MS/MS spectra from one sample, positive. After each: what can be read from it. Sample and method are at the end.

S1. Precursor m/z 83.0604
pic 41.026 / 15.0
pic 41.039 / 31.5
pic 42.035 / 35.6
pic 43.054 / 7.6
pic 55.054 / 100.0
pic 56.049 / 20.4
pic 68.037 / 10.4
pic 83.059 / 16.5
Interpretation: The ion is C4H7N2+. Confidence 1.00.
Annotated peaks: 41.039 C3H5+ (CH2N2 lost); 42.035 C2H4N+ (C2H3N lost); 43.054 C3H7+ (CN2 lost); 56.049 C3H6N+ (HCN lost)

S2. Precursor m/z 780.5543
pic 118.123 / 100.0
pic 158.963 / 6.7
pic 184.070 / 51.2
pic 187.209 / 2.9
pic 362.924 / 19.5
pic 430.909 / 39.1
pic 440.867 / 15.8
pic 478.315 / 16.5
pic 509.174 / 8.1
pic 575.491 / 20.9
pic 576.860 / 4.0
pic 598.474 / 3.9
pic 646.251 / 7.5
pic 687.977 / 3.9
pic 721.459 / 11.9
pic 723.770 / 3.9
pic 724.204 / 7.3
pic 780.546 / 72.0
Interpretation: C44H79NO8P+; most likely C44H78NO8P as [M+H]+. No structure assigned.

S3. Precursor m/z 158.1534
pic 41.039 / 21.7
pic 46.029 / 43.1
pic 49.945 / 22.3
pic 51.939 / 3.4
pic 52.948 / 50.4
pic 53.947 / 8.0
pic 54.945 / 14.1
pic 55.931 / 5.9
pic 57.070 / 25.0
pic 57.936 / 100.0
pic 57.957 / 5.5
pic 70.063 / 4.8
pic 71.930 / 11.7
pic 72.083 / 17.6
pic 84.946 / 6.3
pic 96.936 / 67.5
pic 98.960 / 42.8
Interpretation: Tentative composition C9H20NO+. This spectrum alone may not be enough to confirm it. Some main peaks are unassigned, so the spectrum may be mixed.

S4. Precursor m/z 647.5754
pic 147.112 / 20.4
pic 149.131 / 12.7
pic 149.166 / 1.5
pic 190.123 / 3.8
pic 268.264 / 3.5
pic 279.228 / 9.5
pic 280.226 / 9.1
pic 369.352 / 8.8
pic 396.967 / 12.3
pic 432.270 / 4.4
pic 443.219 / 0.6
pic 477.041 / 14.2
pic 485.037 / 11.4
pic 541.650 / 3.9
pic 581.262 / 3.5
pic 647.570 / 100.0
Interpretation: Tentative composition C45H75O2+.

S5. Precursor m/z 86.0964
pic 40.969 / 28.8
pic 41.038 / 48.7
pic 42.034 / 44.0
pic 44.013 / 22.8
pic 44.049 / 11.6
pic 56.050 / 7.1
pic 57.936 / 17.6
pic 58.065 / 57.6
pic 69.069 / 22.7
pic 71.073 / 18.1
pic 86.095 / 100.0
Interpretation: C5H12N+; most likely C5H11N as [M+H]+. No structure assigned. Confidence 0.71.
Annotated peaks: 41.038 C3H5+ (C2H7N lost); 42.034 C2H4N+ (C3H8 lost); 44.049 C2H6N+ (C3H6 lost); 56.050 C3H6N+ (C2H6 lost); 58.065 C3H8N+ (C2H4 lost); 69.069 C5H9+ (NH3 lost); 86.095 precursor

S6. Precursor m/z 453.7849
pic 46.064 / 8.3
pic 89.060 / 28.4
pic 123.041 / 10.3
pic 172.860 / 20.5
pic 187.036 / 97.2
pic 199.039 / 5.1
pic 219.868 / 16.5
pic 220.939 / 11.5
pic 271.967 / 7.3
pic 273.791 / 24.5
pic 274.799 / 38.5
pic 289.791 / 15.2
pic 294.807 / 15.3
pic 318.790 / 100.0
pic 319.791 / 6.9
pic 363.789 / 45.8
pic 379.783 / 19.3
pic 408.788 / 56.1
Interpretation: Likely inorganic or metal-containing ion. Confidence 0.80.

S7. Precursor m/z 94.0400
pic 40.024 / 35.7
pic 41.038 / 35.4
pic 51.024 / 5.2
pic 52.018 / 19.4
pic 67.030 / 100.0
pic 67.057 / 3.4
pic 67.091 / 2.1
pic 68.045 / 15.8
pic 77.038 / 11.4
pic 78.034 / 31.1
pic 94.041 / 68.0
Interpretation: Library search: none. No confident formula. Losses from the precursor: HCN to 67.030. By mass alone: 77.038 C6H5+, 67.030 C3H3N2+, 52.018 C3H2N+, 41.038 C3H5+.

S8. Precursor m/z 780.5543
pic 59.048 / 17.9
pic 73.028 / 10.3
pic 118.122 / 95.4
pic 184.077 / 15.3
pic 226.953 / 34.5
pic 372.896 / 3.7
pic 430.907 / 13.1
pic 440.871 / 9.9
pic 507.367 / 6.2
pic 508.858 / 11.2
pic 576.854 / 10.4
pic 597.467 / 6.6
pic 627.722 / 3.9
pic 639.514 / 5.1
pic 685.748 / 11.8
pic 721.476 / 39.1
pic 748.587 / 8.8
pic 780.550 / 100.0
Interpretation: C44H79NO8P+; most likely C44H78NO8P as [M+H]+. No structure assigned. Confidence 0.74.
Annotated peaks: 59.048 C3H7O+; 73.028 C3H5O2+; 118.122 C6H16NO+; 721.476 C41H70O8P+ (C3H9N lost); 780.550 precursor

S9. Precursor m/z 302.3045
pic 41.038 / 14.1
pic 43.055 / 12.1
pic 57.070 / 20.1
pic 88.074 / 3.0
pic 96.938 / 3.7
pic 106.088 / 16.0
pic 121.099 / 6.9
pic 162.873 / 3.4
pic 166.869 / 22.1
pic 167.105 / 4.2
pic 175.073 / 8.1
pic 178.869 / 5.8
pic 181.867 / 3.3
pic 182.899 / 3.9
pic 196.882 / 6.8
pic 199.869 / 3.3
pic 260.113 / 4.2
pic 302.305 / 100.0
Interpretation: Tentative composition C18H40NO2+.

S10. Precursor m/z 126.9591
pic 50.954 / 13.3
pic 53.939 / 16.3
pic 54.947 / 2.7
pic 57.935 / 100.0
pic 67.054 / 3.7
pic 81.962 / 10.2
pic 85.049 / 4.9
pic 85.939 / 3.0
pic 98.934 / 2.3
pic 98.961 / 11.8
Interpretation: Likely inorganic or metal-containing ion. Confidence 0.80.

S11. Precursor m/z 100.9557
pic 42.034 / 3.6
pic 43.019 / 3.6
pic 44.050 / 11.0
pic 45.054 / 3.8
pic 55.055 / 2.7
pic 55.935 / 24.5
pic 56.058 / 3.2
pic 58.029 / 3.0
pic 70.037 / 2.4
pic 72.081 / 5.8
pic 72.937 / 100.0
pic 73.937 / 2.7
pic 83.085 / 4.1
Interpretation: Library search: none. No confident formula. Losses from the precursor: CH3NO to 55.935.

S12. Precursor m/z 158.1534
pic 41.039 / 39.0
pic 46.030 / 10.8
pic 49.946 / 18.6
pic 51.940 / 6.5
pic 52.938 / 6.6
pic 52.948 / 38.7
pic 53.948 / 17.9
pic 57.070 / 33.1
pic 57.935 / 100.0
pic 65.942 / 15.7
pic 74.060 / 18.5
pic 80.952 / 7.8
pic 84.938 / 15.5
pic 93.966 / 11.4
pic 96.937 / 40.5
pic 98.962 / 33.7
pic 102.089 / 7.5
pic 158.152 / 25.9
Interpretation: Tentative composition C9H20NO+. This spectrum alone may not be enough to confirm it. Some main peaks are unassigned, so the spectrum may be mixed.

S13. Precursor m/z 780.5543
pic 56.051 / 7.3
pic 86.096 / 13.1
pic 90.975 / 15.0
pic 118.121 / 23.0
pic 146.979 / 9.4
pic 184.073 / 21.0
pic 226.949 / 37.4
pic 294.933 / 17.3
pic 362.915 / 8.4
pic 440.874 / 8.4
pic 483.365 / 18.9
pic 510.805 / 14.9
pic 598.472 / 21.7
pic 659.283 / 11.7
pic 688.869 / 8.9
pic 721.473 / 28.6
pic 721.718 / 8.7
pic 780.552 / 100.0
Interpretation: Tentative composition C44H79NO8P+.

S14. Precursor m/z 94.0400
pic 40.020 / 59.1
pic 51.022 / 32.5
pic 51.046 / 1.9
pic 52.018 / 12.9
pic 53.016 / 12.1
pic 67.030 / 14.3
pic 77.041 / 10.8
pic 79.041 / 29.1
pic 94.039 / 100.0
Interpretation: The ion is C4H4N3+. This scan alone may not settle the call.

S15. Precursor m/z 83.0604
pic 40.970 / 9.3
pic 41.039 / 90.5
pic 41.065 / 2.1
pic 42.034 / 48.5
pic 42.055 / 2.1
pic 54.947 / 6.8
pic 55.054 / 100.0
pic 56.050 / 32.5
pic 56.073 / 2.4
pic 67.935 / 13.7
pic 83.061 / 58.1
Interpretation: The ion is C4H7N2+. Confidence 1.00.
Annotated peaks: 41.039 C3H5+ (CH2N2 lost); 42.034 C2H4N+ (C2H3N lost); 56.050 C3H6N+ (HCN lost); 83.061 precursor

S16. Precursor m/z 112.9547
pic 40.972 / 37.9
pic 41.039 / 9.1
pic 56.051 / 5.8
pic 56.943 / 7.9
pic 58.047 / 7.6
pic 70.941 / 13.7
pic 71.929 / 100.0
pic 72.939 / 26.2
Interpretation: Likely inorganic or metal-containing ion. Confidence 0.80.

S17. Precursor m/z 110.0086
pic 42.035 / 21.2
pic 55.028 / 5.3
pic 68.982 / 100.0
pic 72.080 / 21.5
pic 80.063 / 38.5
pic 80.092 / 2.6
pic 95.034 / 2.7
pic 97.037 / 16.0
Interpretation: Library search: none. No confident formula. By mass alone: 55.028 C2H3N2+.

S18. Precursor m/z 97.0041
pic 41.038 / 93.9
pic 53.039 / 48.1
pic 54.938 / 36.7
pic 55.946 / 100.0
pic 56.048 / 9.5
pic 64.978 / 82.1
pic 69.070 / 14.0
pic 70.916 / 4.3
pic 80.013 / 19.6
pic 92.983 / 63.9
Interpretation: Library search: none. No confident formula. Losses from the precursor: CH4O to 64.978.

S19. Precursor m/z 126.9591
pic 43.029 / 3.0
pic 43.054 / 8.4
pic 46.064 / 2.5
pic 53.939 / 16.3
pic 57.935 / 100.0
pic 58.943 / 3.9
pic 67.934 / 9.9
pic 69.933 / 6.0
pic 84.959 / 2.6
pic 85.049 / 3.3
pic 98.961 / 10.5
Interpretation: Likely inorganic or metal-containing ion. Confidence 0.80.

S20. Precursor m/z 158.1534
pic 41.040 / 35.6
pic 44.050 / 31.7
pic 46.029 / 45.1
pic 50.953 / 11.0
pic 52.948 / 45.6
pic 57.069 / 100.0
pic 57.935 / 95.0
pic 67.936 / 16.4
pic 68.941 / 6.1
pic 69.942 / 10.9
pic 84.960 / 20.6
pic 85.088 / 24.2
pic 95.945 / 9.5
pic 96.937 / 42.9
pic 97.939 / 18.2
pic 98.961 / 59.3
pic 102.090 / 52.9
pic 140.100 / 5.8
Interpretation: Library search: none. No confident formula. Losses from the precursor: C4H8 to 102.090. By mass alone: 57.069 C4H9+, 44.050 C2H6N+, 41.040 C3H5+.

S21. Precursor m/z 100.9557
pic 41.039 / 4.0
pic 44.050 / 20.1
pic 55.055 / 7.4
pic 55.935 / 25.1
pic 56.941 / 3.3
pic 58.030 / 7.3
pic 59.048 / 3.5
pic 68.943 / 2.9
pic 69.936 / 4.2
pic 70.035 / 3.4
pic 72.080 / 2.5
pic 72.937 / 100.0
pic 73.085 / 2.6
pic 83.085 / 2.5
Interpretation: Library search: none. No confident formula. Losses from the precursor: CH3NO to 55.935.

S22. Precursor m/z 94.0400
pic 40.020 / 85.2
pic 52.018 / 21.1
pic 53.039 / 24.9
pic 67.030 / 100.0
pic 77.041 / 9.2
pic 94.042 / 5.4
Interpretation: C4H4N3+; most likely C4H3N3 as [M+H]+. No structure assigned. This scan alone may not settle the call. Confidence 0.92.
Chance of each structure for C4H3N3 [M+H]+: 2-(cyanomethylideneamino)acetonitrile, N#CC=NCC#N (0.08); 1H-imidazole-5-carbonitrile, N#Cc1cnc[nH]1 (0.04); 2-(aminomethylidene)propanedinitrile, N#CC(C#N)=CN (0.03); not listed (0.85)
Annotated peaks: 52.018 C3H2N+ (CH2N2 lost); 67.030 C3H3N2+ (HCN lost)

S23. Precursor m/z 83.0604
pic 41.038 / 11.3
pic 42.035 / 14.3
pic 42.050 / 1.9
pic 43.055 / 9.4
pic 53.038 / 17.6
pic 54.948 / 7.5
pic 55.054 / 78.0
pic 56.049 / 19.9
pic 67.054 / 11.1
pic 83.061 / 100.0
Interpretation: C4H7N2+; most likely C4H6N2 as [M+H]+. No structure assigned.

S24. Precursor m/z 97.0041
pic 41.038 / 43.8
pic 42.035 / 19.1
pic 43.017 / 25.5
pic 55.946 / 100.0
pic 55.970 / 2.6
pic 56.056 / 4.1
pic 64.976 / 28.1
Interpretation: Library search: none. No confident formula.

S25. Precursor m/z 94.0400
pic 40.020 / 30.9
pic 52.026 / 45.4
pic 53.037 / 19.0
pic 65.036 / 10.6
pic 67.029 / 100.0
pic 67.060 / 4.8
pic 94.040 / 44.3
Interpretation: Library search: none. No confident formula. Losses from the precursor: HCN to 67.029. By mass alone: 67.029 C3H3N2+.

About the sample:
Organism: Homo sapiens
Mass spectrometer: 6545 Q-TOF LC/MS
Study: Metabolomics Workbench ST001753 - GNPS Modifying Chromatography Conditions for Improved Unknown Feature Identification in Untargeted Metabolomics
